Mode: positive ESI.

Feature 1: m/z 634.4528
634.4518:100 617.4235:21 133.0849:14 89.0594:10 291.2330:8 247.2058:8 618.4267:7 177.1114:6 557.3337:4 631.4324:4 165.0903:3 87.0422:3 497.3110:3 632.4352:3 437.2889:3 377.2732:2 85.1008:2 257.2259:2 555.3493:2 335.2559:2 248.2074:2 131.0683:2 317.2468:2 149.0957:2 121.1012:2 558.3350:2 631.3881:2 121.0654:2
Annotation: [M+NH4]+ of C33H60O10; best candidate, uncertain: Nonoxynol-9, CCCCCCCCCc1ccc(OCCOCCOCCOCCOCCOCCOCCOCCOCCO)cc1. Likely class: Phenol ethers. (p = 0.50). Retention 6.5 min.
Chance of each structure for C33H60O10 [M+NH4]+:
Nonoxynol-9, CCCCCCCCCc1ccc(OCCOCCOCCOCCOCCOCCOCCOCCOCCO)cc1, p=50%
CCC(C)CCC(CC)c1ccc(OCCOCCOCCOCCOCCOCCOCCOCCOCCO)cc1, p=7%
CCC(C)CC(C)(CC)c1ccc(OCCOCCOCCOCCOCCOCCOCCOCCOCCO)cc1, p=6%
CCCCCCC(C)(C)c1ccc(OCCOCCOCCOCCOCCOCCOCCOCCOCCO)cc1, p=5%
none of these, p=32%
Annotated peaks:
634.4518: C33H64NO10+ (precursor)
617.4235: C33H61O10+ (loss of NH3)
335.2559: C21H35O3+
317.2468: C21H33O2+
291.2330: C19H31O2+
257.2259: C19H29+
247.2058: C17H27O+
165.0903: C10H13O2+
149.0957: C10H13O+
133.0849: C6H13O3+
121.1012: C9H13+
121.0654: C8H9O+
89.0594: C4H9O2+
85.1008: C6H13+

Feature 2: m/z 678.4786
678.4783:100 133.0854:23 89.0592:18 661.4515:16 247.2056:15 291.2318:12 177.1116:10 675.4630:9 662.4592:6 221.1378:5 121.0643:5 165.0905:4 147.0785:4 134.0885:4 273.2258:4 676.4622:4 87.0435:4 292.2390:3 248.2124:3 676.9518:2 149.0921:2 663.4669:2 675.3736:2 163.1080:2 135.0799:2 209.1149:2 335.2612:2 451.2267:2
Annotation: Tentatively CCCCCCCCCc1ccc(OCCOCCOCCOCCOCCOCCOCCOCCOCCOCCO)cc1 or a related isomer (C35H64O11, [M+NH4]+). (p = 0.50). Retention 6.5 min.
Chance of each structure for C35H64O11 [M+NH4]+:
CCCCCCCCCc1ccc(OCCOCCOCCOCCOCCOCCOCCOCCOCCOCCO)cc1, p=27%
CCCCCCC(C)(C)c1ccc(OCCOCCOCCOCCOCCOCCOCCOCCOCCOCCO)cc1, p=16%
CC(C)CC(C)CC(C)c1ccc(OCCOCCOCCOCCOCCOCCOCCOCCOCCOCCO)cc1, p=4%
none of these, p=53%
Annotated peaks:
678.4783: C35H68NO11+ (precursor)
661.4515: C35H65O11+ (loss of NH3)
292.2390: C19H32O2+•
291.2318: C19H31O2+
248.2124: C17H28O+•
247.2056: C17H27O+
221.1378: C10H21O5+
165.0905: C10H13O2+
135.0799: C9H11O+
133.0854: C6H13O3+
121.0643: C8H9O+
89.0592: C4H9O2+
87.0435: C4H7O2+

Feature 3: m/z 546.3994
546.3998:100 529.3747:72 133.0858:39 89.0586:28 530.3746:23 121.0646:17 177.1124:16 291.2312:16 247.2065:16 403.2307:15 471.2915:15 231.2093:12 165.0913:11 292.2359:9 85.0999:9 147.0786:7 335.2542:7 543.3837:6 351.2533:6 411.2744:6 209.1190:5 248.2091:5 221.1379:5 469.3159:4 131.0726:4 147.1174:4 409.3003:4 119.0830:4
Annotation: Tentatively CCCCCCCCCc1ccc(OCCOCCOCCOCCOCCOCCOCCO)cc1 or a related isomer (C29H52O8, [M+NH4]+). (p = 0.52). Retention 6.5 min.
Chance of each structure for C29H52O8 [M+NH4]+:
CCCCCCC(C)(C)c1ccc(OCCOCCOCCOCCOCCOCCOCCO)cc1, p=21%
CCCCCCCCCc1ccc(OCCOCCOCCOCCOCCOCCOCCO)cc1, p=12%
none of these, p=67%
Annotated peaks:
529.3747: C29H53O8+ (loss of NH3)
469.3159: C26H45O7+ (loss of C3H11NO)
403.2307: C20H35O8+
291.2312: C19H31O2+
247.2065: C17H27O+
231.2093: C17H27+
165.0913: C10H13O2+
147.1174: C11H15+
121.0646: C8H9O+

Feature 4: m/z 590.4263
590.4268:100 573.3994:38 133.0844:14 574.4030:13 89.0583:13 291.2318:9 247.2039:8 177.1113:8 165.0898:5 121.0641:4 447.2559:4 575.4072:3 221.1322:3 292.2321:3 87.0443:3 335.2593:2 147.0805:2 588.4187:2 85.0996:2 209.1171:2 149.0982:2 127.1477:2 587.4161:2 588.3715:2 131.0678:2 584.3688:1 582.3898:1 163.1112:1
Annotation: Tentatively CCCCCCCCCc1ccc(OCCOCCOCCOCCOCCOCCOCCOCCO)cc1 or a related isomer (C31H56O9, [M+NH4]+). (p = 0.51). Retention 6.5 min.
Chance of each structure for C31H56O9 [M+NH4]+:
CCCCCCC(C)(C)c1ccc(OCCOCCOCCOCCOCCOCCOCCOCCO)cc1, p=19%
CCCCCCCCCc1ccc(OCCOCCOCCOCCOCCOCCOCCOCCO)cc1, p=18%
none of these, p=63%
Annotated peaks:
590.4268: C31H60NO9+ (precursor)
573.3994: C31H57O9+ (loss of NH3)
447.2559: C22H39O9+
291.2318: C19H31O2+
247.2039: C17H27O+
221.1322: C17H17+
209.1171: C12H17O3+
165.0898: C10H13O2+
147.0805: C10H11O+
127.1477: C9H19+
121.0641: C8H9O+
87.0443: C4H7O2+

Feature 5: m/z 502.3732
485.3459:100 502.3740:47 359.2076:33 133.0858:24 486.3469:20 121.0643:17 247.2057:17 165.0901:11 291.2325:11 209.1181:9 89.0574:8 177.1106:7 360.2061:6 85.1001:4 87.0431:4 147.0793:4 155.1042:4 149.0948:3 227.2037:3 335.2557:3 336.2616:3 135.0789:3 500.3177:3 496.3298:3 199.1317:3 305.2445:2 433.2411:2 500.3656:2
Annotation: C27H52NO7+; most likely C27H48O7 as [M+NH4]+. No structure assigned. (p = 0.87). Retention 6.5 min.
Chance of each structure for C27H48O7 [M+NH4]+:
CCCCCCC(C)(C)c1ccc(OCCOCCOCCOCCOCCOCCO)cc1, p=13%
CCCCCCCCCc1ccc(OCCOCCOCCOCCOCCOCCO)cc1, p=12%
none of these, p=75%
Annotated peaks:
502.3740: C27H52NO7+ (precursor)
485.3459: C27H49O7+ (loss of NH3)
359.2076: C18H31O7+
247.2057: C17H27O+
209.1181: C12H17O3+
165.0901: C10H13O2+
147.0793: C10H11O+
121.0643: C8H9O+
87.0431: C4H7O2+
85.1001: C6H13+

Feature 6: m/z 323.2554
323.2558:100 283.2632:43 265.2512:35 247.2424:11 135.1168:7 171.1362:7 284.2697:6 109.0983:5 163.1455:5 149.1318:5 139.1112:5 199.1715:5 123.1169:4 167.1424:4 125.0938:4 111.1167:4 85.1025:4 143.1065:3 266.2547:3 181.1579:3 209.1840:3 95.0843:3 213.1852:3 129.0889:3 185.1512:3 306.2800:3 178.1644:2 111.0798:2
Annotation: Best ion formula, uncertain: C18H36NaO3+. (p = 0.85). Retention 6.6 min.
Annotated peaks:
323.2558: C18H36NaO3+ (precursor)
283.2632: C18H35O2+ (loss of HNaO)
247.2424: C18H31+ (loss of H5NaO3)
213.1852: C13H25O2+
181.1579: C12H21O+
167.1424: C11H19O+
149.1318: C11H17+
143.1065: C8H15O2+
139.1112: C9H15O+
135.1168: C10H15+
125.0938: C6H14NaO+
123.1169: C9H15+
111.1167: C8H15+
111.0798: C7H11O+
95.0843: C7H11+

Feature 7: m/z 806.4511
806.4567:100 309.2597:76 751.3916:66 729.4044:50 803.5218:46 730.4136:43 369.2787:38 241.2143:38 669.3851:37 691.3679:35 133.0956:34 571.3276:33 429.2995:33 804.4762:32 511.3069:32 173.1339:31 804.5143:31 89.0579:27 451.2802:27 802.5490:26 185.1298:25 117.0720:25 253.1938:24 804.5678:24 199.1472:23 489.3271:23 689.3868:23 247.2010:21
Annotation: Best ion formula, uncertain: C39H68NO16+. This scan alone may not settle the call. Retention 6.6 min.

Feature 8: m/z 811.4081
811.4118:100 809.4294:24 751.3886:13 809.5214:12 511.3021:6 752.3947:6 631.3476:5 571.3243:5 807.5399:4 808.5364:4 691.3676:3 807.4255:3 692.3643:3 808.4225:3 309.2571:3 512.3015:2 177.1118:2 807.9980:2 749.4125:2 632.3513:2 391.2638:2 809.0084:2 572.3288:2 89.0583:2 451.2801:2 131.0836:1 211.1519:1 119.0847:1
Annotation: Best ion formula, uncertain: C39H64NaO16+. This scan alone may not settle the call. Retention 6.6 min.

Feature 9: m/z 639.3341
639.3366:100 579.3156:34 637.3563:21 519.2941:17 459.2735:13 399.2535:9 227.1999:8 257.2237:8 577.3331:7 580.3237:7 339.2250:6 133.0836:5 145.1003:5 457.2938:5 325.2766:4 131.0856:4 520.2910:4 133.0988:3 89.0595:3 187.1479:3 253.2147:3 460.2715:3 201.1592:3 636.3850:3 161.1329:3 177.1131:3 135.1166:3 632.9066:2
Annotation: Best ion formula, uncertain: C31H52NaO12+. This scan alone may not settle the call. (p = 0.75). Retention 6.6 min.
Annotated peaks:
639.3366: C31H52NaO12+ (precursor)
577.3331: C30H50NaO9+ (loss of CH2O3)
459.2735: C25H40NaO6+
227.1999: C14H27O2+
187.1479: C14H19+
161.1329: C12H17+
145.1003: C11H13+
135.1166: C10H15+
131.0856: C10H11+
89.0595: C4H9O2+

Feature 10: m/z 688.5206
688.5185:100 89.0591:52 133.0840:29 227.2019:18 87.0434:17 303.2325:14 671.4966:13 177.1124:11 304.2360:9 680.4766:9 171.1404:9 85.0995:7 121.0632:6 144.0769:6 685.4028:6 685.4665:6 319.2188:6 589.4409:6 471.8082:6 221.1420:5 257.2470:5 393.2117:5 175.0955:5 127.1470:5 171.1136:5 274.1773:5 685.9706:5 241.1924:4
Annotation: C34H74NO12+; most likely C34H70O12 as [M+NH4]+. No structure assigned. This scan alone may not settle the call. (p = 0.70). Retention 6.6 min.
Chance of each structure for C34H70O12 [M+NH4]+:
CCCCCCCCCCCCOCCOCCOCCOCCOCCOCCOCCOCCOCCOCCOCCO, p=28%
CCCCCCOCCOCCOCCOCCOCCOCCOCCOCCOCCOCCOCCOCCCCCC, p=5%
CCCCCCCCCOCCOCCOCCOCCOCCOCCOCCOCCOCCOCCOCCOCCC, p=3%
none of these, p=64%
Annotated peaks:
688.5185: C34H74NO12+ (precursor)
671.4966: C34H71O12+ (loss of NH3)
303.2325: C20H31O2+
257.2470: C16H33O2+
221.1420: C13H19NO2+•
175.0955: C8H15O4+
127.1470: C9H19+
89.0591: C4H9O2+
87.0434: C4H7O2+

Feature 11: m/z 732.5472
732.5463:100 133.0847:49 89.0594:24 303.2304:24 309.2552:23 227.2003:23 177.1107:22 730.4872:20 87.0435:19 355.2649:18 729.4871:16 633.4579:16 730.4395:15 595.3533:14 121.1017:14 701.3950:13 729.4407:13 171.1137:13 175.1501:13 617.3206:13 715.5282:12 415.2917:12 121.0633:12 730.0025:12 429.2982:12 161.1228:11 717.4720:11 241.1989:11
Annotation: C36H78NO13+; most likely C36H74O13 as [M+NH4]+. No structure assigned. Retention 6.6 min.

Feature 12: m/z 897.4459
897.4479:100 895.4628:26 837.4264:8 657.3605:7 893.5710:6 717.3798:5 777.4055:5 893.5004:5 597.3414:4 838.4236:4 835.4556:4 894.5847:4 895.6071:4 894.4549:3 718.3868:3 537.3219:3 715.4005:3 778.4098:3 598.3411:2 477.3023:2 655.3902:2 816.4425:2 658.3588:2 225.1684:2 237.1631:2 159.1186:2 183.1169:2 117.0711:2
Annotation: Best ion formula, uncertain: C43H70NaO18+. This scan alone may not settle the call. Retention 6.6 min.

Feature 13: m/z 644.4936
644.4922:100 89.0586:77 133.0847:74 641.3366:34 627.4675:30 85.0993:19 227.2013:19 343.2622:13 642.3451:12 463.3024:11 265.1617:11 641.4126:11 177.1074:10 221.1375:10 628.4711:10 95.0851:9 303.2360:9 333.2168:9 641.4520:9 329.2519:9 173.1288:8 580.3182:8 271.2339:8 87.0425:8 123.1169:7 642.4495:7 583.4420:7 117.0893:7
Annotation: Tentatively CCCCCCCCCCCCOCCOCCOCCOCCOCCOCCOCCOCCOCCOCCO or a related isomer (C32H66O11, [M+NH4]+). Likely class: Organooxygen compounds. (p = 0.68). Retention 6.6 min.
Chance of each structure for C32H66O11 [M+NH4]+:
CCCCCCCCCCCCOCCOCCOCCOCCOCCOCCOCCOCCOCCOCCO, p=68%
none of these, p=32%
Annotated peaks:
644.4922: C32H70NO11+ (precursor)
627.4675: C32H67O11+ (loss of NH3)
583.4420: C30H63O10+ (loss of C2H7NO)
343.2622: C23H35O2+
227.2013: C14H27O2+
221.1375: C10H21O5+
133.0847: C6H13O3+
123.1169: C9H15+
95.0851: C7H11+
89.0586: C4H9O2+

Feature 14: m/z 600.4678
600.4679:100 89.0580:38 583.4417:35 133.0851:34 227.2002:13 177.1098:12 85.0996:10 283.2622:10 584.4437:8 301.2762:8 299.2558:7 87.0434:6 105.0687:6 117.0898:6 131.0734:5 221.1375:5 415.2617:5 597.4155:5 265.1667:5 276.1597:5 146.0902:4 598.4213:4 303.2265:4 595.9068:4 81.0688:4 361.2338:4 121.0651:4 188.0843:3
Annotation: The ion is C30H66NO10+. (p = 1.00). Retention 6.7 min.
Annotated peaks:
600.4679: C30H66NO10+ (precursor)
583.4417: C30H63O10+ (loss of NH3)
301.2762: C21H35N+•
299.2558: C18H35O3+
283.2622: C18H35O2+
276.1597: C16H22NO3+
265.1667: C15H23NO3+•
227.2002: C14H27O2+
221.1375: C10H21O5+
133.0851: C6H13O3+
121.0651: C8H9O+
117.0898: C6H13O2+
105.0687: C8H9+
87.0434: C4H7O2+
81.0688: C6H9+

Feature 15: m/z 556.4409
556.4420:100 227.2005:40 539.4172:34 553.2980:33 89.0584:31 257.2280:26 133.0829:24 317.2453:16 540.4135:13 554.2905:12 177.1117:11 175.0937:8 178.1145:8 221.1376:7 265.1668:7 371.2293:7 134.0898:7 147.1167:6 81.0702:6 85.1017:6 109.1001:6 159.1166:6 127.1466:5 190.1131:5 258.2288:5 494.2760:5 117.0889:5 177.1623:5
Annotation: C28H62NO9+; most likely C28H58O9 as [M+NH4]+. No structure assigned. Retention 6.7 min.

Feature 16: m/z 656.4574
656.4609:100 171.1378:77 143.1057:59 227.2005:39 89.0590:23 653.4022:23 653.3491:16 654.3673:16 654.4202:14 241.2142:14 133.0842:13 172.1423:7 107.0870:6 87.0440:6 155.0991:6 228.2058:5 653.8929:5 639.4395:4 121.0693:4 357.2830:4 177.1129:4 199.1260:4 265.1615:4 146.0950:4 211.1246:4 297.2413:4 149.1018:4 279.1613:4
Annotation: Tentatively CCCCCCCC(=O)OCCOCCOCCOCCOCCOCCOCCOCCOCCOC(=O)CCCCC or a related isomer (C32H62O12, [M+NH4]+). Likely class: Fatty Acyls. (p = 0.52). Retention 6.7 min.
Chance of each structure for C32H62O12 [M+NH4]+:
CCCCCCCC(=O)OCCOCCOCCOCCOCCOCCOCCOCCOCCOC(=O)CCCCC, p=41%
CCCCCC(=O)OCCOCCOCCOCCOCCOCCOCCOCCOCCOC(=O)C(CC)CCCC, p=17%
CCCCCCCCCCCC(=O)OCCOCCOCCOCCOCCOCCOCCOCCOCCOC(C)=O, p=4%
none of these, p=38%
Annotated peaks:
656.4609: C32H66NO12+ (precursor)
297.2413: C18H33O3+
241.2142: C15H29O2+
227.2005: C14H27O2+
171.1378: C10H19O2+
143.1057: C8H15O2+
89.0590: C4H9O2+
87.0440: C4H7O2+

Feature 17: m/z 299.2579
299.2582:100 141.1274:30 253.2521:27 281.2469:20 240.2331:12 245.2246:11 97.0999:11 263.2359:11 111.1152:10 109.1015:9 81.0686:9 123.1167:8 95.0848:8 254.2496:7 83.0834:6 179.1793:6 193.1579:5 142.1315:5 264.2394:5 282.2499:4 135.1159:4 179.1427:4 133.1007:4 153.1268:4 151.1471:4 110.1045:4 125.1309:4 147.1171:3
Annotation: C18H35O3+; most likely C18H34O3 as [M+H]+. No structure assigned. (p = 0.87). Retention 6.7 min.
Chance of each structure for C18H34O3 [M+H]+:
10-Oxooctadecanoic acid, CCCCCCCCC(=O)CCCCCCCCC(=O)O, p=26%
FA 18:1+1O, CCCCCCCCC1OC1CCCCCCCC(=O)O, p=5%
none of these, p=69%
Annotated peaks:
299.2582: C18H35O3+ (precursor)
281.2469: C18H33O2+ (loss of H2O)
263.2359: C18H31O+ (loss of 2 H2O)
253.2521: C17H33O+ (loss of CH2O2)
245.2246: C18H29+ (loss of 3 H2O)
179.1793: C13H23+
153.1268: C10H17O+
151.1471: C11H19+
147.1171: C11H15+
141.1274: C9H17O+
135.1159: C10H15+
133.1007: C10H13+
123.1167: C9H15+
109.1015: C8H13+
95.0848: C7H11+

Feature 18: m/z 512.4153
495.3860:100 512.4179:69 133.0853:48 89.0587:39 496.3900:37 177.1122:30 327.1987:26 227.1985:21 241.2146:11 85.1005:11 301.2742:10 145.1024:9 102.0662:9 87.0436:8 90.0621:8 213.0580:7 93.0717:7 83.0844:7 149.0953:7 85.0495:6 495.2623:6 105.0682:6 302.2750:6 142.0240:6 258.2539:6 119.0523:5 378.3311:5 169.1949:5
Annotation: Tentatively Dodecylheptaglycol, CCCCCCCCCCCCOCCOCCOCCOCCOCCOCCOCCO or a related isomer (C26H54O8, [M+NH4]+). Likely class: Organooxygen compounds. (p = 0.64). Retention 6.7 min.
Chance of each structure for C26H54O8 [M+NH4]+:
Dodecylheptaglycol, CCCCCCCCCCCCOCCOCCOCCOCCOCCOCCOCCO, p=64%
none of these, p=36%
Annotated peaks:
512.4179: C26H58NO8+ (precursor)
495.3860: C26H55O8+ (loss of NH3)
327.1987: C14H31O8+
241.2146: C15H29O2+
169.1949: C12H25+
149.0953: C10H13O+
133.0853: C6H13O3+
89.0587: C4H9O2+
87.0436: C4H7O2+
85.1005: C6H13+
83.0844: C6H11+

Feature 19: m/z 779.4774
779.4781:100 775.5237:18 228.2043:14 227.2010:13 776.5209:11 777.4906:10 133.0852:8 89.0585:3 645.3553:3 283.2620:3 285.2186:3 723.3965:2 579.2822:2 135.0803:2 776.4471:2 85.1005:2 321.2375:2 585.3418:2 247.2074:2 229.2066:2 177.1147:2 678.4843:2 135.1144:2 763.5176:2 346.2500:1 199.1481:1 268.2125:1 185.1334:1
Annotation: Fragments with one fitting formula: 89.0585 C4H9O2+, 85.1005 C6H13+. Commonly read as 89.0585 (polyethylene glycol unit), though other structures fit. Retention 6.7 min.

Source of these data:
Species: Homo sapiens
Acquired on: maXis
Study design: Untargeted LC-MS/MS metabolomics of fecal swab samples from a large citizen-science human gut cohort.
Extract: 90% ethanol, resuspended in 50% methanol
Material: feces
Title: AmericanGut3K dataset
Tags: Fecal
Repository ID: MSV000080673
